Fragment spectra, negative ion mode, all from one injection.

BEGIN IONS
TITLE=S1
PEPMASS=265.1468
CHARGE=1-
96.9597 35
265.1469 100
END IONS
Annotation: Likely formula C12H26O4S ([M-H]-, ion C12H25O4S-). RT = 12.6 min Energy setting: 35.
Candidates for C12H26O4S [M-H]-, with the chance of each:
  Dodecyl sulfate, CCCCCCCCCCCCOS(=O)(=O)O, p=0.30
  dodecan-5-yl hydrogen sulfate, CCCCCCCC(CCCC)OS(=O)(=O)O, p=0.04
  2-butyloctyl hydrogen sulfate, CCCCCCC(CCCC)COS(=O)(=O)O, p=0.03
  none of these, p=0.63

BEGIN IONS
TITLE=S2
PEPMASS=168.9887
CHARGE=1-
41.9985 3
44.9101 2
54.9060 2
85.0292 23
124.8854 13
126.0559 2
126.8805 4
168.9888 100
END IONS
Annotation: Likely inorganic or metal-containing ion. A better scan would help confirm this. RT = 12.6 min Energy setting: 35.

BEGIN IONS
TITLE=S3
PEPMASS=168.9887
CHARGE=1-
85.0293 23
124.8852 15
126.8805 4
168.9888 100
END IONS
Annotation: Likely inorganic or metal-containing ion. A better scan would help confirm this. RT = 12.6 min Energy setting: 35.

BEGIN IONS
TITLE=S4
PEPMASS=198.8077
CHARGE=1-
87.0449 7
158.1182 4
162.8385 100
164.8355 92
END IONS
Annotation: Likely inorganic or metal-containing ion. The spectrum may be mixed. RT = 12.6 min Energy setting: 35.

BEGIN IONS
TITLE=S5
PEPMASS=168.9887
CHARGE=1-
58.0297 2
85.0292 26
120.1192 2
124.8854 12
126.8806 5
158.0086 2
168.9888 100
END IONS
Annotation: Likely inorganic or metal-containing ion. A better scan would help confirm this. RT = 12.6 min Energy setting: 35.

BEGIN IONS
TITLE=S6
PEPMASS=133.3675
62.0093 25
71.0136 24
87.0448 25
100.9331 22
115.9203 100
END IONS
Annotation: No confident match or formula. RT = 12.7 min Energy setting: 35.

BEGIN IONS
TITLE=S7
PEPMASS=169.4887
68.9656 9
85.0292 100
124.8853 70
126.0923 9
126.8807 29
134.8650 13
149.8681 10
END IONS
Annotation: Unassigned. RT = 12.7 min Energy setting: 35.

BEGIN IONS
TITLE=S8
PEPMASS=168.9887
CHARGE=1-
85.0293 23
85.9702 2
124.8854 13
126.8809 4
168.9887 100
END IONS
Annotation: Likely inorganic or metal-containing ion. A better scan would help confirm this. RT = 12.7 min Energy setting: 35.

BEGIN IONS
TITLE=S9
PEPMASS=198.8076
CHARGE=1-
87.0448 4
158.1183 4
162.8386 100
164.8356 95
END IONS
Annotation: Likely inorganic or metal-containing ion. The spectrum may be mixed. RT = 12.7 min Energy setting: 35.

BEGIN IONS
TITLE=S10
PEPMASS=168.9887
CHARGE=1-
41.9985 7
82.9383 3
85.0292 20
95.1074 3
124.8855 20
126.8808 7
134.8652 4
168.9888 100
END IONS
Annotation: Likely inorganic or metal-containing ion. A better scan would help confirm this. RT = 12.7 min Energy setting: 35.

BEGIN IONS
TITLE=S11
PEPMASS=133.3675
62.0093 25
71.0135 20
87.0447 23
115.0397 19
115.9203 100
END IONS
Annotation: No annotation. RT = 12.7 min Energy setting: 35.

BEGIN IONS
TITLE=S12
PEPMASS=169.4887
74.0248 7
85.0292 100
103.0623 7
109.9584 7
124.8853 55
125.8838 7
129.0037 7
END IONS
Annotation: Unassigned. RT = 12.7 min Energy setting: 35.

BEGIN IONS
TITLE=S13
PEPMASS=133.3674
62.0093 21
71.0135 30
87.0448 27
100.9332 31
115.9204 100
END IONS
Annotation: Unassigned. RT = 12.8 min Energy setting: 35.

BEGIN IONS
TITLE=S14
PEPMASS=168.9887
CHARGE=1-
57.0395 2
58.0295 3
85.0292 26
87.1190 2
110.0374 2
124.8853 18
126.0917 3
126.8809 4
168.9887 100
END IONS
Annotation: Likely inorganic or metal-containing ion. A better scan would help confirm this. RT = 12.8 min Energy setting: 35.

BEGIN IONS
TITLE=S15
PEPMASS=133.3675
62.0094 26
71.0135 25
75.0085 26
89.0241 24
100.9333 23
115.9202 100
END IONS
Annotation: No confident match or formula. RT = 12.8 min Energy setting: 35.

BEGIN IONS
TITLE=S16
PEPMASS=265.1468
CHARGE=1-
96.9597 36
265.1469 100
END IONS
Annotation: Likely formula C12H26O4S ([M-H]-, ion C12H25O4S-). RT = 12.8 min Energy setting: 35.
Candidates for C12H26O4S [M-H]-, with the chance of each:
  Dodecyl sulfate, CCCCCCCCCCCCOS(=O)(=O)O, p=0.30
  dodecan-5-yl hydrogen sulfate, CCCCCCCC(CCCC)OS(=O)(=O)O, p=0.04
  2-butyloctyl hydrogen sulfate, CCCCCCC(CCCC)COS(=O)(=O)O, p=0.03
  none of these, p=0.63

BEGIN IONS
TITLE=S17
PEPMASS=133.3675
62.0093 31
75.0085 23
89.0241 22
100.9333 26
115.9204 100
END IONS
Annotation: Unassigned. RT = 12.8 min Energy setting: 35.

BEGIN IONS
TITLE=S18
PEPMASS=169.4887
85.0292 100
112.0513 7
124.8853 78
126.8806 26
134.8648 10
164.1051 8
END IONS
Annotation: Unknown. RT = 12.8 min Energy setting: 35.

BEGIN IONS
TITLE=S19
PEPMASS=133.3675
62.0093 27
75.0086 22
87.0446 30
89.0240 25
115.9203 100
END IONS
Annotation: No annotation. RT = 12.8 min Energy setting: 35.

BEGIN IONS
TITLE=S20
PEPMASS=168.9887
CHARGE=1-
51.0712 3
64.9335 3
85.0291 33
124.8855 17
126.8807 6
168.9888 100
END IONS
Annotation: Likely inorganic or metal-containing ion. A better scan would help confirm this. RT = 12.8 min Energy setting: 35.

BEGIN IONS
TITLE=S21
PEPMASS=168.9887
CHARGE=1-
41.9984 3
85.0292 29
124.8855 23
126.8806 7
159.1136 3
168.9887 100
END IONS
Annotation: Likely inorganic or metal-containing ion. A better scan would help confirm this. RT = 12.9 min Energy setting: 35.

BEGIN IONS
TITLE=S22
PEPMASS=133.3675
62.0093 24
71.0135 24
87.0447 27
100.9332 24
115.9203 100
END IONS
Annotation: No annotation. RT = 12.9 min Energy setting: 35.

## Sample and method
MS platform: Thermo Orbitrap Exploris 480
Sample metadata: run type: pooled QC; material: Urine; chromatography: Reversed phase; ACQUITY UPLC HSS C18 (100 x 2.1mm,1.8um)
Study: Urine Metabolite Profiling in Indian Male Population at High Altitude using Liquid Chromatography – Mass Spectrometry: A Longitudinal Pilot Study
